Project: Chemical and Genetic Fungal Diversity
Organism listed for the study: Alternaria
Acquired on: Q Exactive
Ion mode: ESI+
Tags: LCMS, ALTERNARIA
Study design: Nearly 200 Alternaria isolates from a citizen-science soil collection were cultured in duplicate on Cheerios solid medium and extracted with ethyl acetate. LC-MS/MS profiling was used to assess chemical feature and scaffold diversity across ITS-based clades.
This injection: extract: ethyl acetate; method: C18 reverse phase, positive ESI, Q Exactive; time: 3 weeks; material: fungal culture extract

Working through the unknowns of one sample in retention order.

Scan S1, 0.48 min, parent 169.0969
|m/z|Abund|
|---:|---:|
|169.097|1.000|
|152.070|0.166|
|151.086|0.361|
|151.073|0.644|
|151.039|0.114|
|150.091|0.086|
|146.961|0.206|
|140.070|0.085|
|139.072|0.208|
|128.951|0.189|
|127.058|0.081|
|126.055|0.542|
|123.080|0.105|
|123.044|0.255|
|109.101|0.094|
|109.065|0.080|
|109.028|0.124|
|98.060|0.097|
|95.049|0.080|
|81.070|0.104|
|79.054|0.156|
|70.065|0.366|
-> Ion formula probably C8H13N2O2+. (p = 0.78).
Fragment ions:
- m/z 70.065 C4H8N+ (loss of C4H5NO2)
- m/z 79.054 C6H7+ (loss of C2H6N2O2)
- m/z 81.070 C6H9+ (loss of C2H4N2O2)
- m/z 95.049 C6H7O+ (loss of C2H6N2O)
- m/z 98.060 C5H8NO+ (loss of C3H5NO)
- m/z 109.028 C6H5O2+ (loss of C2H8N2)
- m/z 109.065 C7H9O+ (loss of CH4N2O)
- m/z 123.044 C7H7O2+ (loss of CH6N2)
- m/z 126.055 C6H8NO2+ (loss of C2H5N)
- m/z 140.070 C7H10NO2+ (loss of CH3N)
- m/z 151.086 C8H11N2O+ (loss of H2O)
- m/z 152.070 C8H10NO2+ (loss of NH3)
- m/z 169.097 C8H13N2O2+ (precursor)

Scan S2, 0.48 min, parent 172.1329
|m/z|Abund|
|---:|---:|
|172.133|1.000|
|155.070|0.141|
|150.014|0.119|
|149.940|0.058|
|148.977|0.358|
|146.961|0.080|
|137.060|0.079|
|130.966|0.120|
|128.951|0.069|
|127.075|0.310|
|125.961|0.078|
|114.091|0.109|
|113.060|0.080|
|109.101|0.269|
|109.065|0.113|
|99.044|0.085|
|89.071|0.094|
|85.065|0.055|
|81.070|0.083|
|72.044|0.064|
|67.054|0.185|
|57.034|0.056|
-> C9H18NO2+; most likely C9H17NO2 as [M+H]+. No structure assigned. (p = 0.76).
Fragment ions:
- m/z 57.034 C3H5O+
- m/z 67.054 C5H7+
- m/z 72.044 C3H6NO+
- m/z 81.070 C6H9+ (loss of C3H9NO2)
- m/z 85.065 C5H9O+ (loss of C4H9NO)
- m/z 99.044 C5H7O2+ (loss of C4H11N)
- m/z 109.065 C7H9O+ (loss of C2H9NO)
- m/z 109.101 C8H13+ (loss of CH5NO2)
- m/z 113.060 C6H9O2+ (loss of C3H9N)
- m/z 114.091 C6H12NO+ (loss of C3H6O)
- m/z 127.075 C7H11O2+ (loss of C2H7N)
- m/z 172.133 C9H18NO2+ (precursor)

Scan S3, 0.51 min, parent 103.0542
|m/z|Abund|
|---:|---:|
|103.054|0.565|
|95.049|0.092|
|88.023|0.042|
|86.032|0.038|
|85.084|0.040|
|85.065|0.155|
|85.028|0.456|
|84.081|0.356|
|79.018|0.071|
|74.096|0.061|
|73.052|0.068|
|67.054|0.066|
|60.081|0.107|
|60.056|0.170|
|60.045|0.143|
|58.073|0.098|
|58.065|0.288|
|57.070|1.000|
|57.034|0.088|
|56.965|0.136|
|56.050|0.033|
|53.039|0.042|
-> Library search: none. Formula: undetermined.

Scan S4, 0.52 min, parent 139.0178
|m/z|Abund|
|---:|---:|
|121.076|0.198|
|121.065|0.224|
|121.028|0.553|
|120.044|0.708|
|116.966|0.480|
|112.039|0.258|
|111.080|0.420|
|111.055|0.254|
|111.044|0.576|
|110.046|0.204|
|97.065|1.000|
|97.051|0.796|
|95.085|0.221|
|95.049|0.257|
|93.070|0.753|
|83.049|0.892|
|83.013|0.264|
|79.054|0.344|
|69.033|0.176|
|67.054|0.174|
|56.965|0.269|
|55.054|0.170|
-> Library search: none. Formula: undetermined. Small ions: 55.054 C4H7+.

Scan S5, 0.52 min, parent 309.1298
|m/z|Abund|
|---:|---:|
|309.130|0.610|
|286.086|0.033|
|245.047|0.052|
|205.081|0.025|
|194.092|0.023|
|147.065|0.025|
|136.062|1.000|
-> Ion formula probably C12H17N6O4+. This ion alone may not settle the call. (p = 0.64).
Fragment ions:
- m/z 136.062 C5H6N5+
- m/z 309.130 C12H17N6O4+ (precursor)

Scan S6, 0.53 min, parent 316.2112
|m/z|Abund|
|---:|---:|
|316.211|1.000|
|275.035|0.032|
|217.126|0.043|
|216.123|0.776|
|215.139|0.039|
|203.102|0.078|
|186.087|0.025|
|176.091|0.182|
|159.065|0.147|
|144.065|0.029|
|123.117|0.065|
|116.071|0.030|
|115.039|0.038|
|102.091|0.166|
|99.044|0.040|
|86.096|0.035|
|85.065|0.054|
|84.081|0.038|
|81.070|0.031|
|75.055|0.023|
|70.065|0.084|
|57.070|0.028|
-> [M+H]+ of C16H29NO5; best candidate, uncertain: COC(=O)CCC(=O)OCCN1C(C)(C)CC(O)CC1(C)C. (p = 0.63).
Chance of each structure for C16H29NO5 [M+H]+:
- COC(=O)CCC(=O)OCCN1C(C)(C)CC(O)CC1(C)C: 0.63
- C=C(CC(=O)OC)OOCCN1C(C)(C)CC(O)CC1(C)C: 0.06
- COC(=O)CCC(=O)OCCN1C(C)(C)CCC(O)C1(C)C: 0.03
- none of these: 0.28
Fragment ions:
- m/z 70.065 C4H8N+
- m/z 81.070 C6H9+
- m/z 84.081 C5H10N+
- m/z 85.065 C5H9O+
- m/z 86.096 C5H12N+
- m/z 99.044 C5H7O2+
- m/z 102.091 C5H12NO+
- m/z 115.039 C5H7O3+
- m/z 123.117 C9H15+
- m/z 159.065 C7H11O4+
- m/z 176.091 C7H14NO4+
- m/z 216.123 C10H18NO4+
- m/z 316.211 C16H30NO5+ (precursor)

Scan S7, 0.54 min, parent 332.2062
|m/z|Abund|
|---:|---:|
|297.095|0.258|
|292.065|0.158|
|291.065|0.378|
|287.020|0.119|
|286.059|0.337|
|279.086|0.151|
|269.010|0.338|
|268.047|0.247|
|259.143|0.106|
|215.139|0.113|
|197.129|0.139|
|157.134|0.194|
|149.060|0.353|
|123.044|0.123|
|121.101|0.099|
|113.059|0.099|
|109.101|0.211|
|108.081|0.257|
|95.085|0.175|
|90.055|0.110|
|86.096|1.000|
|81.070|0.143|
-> C16H30NO6+; most likely C16H29NO6 as [M+H]+. No structure assigned.

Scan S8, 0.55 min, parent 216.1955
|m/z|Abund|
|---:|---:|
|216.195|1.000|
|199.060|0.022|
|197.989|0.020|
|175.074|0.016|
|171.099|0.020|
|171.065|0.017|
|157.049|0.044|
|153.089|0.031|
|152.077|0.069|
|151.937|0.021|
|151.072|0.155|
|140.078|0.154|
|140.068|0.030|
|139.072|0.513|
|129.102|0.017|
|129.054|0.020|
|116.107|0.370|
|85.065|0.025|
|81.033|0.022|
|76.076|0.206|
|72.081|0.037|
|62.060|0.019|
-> C12H26NO2+; most likely C12H25NO2 as [M+H]+. No structure assigned.

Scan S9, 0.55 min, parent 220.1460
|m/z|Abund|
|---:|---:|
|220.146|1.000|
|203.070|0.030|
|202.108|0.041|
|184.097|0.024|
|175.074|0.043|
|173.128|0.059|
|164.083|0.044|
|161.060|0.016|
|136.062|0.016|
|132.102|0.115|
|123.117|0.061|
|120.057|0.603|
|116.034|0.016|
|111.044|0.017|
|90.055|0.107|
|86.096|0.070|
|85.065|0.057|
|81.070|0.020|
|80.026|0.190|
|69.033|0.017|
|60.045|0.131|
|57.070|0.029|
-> C11H23ClNO+; most likely C11H22ClNO as [M+H]+. No structure assigned. (p = 0.75).
Chance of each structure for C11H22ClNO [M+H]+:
- CC1(C)CC(O)CC(C)(C)N1CCCl (in silico): 0.18
- none of these: 0.82
Fragment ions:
- m/z 57.070 C4H9+
- m/z 60.045 C2H6NO+
- m/z 80.026 C2H7ClN+
- m/z 85.065 C5H9O+
- m/z 86.096 C5H12N+
- m/z 120.057 C5H11ClN+
- m/z 123.117 C9H15+ (loss of C2H8ClNO)
- m/z 164.083 C7H15ClNO+ (loss of C4H8)
- m/z 220.146 C11H23ClNO+ (precursor)

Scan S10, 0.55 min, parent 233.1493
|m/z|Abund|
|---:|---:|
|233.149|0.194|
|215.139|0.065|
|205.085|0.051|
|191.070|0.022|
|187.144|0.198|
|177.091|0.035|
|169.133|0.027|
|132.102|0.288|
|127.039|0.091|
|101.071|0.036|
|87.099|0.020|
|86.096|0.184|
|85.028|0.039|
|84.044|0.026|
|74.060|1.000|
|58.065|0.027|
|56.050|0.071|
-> C10H21N2O4+; most likely C10H20N2O4 as [M+H]+. No structure assigned. Likely class: Carboxylic acids and derivatives. (p = 0.98).
Chance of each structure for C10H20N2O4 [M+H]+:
- Threonylleucine, CC(C)CC(NC(=O)C(N)C(C)O)C(=O)O: 0.30
- Thr-Ile, CCC(C)C(NC(=O)C(N)C(C)O)C(=O)O: 0.10
- none of these: 0.60
Fragment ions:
- m/z 56.050 C3H6N+
- m/z 74.060 C3H8NO+
- m/z 86.096 C5H12N+
- m/z 127.039 C6H7O3+
- m/z 132.102 C6H14NO2+
- m/z 187.144 C9H19N2O2+ (loss of CH2O2)
- m/z 215.139 C10H19N2O3+ (loss of H2O)
- m/z 233.149 C10H21N2O4+ (precursor)

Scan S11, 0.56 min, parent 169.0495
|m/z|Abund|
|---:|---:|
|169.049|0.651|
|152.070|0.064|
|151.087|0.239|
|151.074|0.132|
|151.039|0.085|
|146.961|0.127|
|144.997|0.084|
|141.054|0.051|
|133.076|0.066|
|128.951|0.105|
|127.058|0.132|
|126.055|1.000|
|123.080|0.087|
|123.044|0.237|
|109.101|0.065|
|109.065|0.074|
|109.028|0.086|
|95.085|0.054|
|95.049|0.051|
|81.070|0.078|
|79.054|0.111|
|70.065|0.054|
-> C8H9O4+; most likely C8H8O4 as [M+H]+. No structure assigned. Much of the strong signal is not assigned to this ion.

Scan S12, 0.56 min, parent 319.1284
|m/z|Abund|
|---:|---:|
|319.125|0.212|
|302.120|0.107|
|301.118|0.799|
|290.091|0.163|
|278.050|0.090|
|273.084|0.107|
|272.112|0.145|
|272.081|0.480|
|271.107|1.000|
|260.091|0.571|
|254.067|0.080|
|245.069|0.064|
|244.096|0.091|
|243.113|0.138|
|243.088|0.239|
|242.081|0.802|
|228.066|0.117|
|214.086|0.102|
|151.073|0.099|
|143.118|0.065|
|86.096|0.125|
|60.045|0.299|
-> Ion formula probably C16H19N2O5+. This ion alone may not settle the call. (p = 0.51).
Fragment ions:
- m/z 60.045 C2H6NO+
- m/z 86.096 C5H12N+
- m/z 214.086 C13H12NO2+
- m/z 228.066 C13H10NO3+ (loss of C3H9NO2)
- m/z 242.081 C14H12NO3+ (loss of C2H7NO2)
- m/z 243.113 C14H15N2O2+ (loss of C2H4O3)
- m/z 244.096 C14H14NO3+ (loss of C2H5NO2)
- m/z 260.091 C14H14NO4+ (loss of C2H5NO)
- m/z 271.107 C15H15N2O3+ (loss of CH4O2)
- m/z 301.118 C16H17N2O4+ (loss of H2O)
- m/z 319.125 C16H19N2O5+ (precursor)

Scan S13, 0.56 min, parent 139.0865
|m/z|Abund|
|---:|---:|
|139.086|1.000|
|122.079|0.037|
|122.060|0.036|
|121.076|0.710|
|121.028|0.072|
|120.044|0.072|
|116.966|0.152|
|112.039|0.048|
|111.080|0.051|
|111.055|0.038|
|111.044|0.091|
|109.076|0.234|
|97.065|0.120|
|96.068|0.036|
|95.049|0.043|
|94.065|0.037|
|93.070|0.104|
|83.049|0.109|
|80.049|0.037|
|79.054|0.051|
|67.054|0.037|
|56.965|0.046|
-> C7H11N2O+; most likely C7H10N2O as [M+H]+. No structure assigned. A better scan would help confirm this. (p = 0.80).
Fragment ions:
- m/z 67.054 C5H7+ (loss of C2H4N2O)
- m/z 79.054 C6H7+ (loss of CH4N2O)
- m/z 80.049 C5H6N+ (loss of C2H5NO)
- m/z 83.049 C5H7O+ (loss of C2H4N2)
- m/z 94.065 C6H8N+ (loss of CH3NO)
- m/z 95.049 C6H7O+ (loss of CH4N2)
- m/z 97.065 C6H9O+ (loss of CH2N2)
- m/z 109.076 C6H9N2+ (loss of CH2O)
- m/z 111.055 C5H7N2O+ (loss of C2H4)
- m/z 121.076 C7H9N2+ (loss of H2O)
- m/z 122.060 C7H8NO+ (loss of NH3)
- m/z 139.086 C7H11N2O+ (precursor)

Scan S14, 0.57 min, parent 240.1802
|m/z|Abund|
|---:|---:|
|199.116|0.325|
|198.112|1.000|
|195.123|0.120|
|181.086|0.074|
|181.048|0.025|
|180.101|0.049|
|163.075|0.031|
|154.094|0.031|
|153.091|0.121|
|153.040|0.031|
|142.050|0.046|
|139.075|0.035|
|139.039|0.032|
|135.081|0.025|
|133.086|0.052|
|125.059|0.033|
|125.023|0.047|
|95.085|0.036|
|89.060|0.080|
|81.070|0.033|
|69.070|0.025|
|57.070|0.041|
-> Ion formula probably C10H26NO5+. A better scan would help confirm this. Much of the strong signal is not assigned to this ion.

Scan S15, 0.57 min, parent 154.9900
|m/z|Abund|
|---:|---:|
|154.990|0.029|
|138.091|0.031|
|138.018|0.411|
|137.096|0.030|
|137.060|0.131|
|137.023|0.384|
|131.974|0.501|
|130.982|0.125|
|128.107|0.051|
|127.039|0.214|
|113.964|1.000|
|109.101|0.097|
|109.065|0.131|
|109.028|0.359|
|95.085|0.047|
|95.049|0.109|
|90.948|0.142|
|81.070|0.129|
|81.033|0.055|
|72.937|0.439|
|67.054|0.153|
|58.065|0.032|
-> Reads as iron adduct ion (FeC4H7N2O+). (p = 0.92)
